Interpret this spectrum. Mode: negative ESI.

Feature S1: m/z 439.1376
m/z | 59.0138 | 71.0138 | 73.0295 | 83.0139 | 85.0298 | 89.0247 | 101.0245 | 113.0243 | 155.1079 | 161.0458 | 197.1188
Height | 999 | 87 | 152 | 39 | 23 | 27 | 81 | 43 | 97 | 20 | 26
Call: By mass alone: 155.1079 C9H15O2-, 101.0245 C4H5O3-, 73.0295 C3H5O2-, 71.0138 C3H3O2-, 59.0138 C2H3O2-. No confident formula. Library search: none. Energy setting: 27.5.

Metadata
Source given for the study: Ardisia japonica
Instrument: Q Exactive
Title: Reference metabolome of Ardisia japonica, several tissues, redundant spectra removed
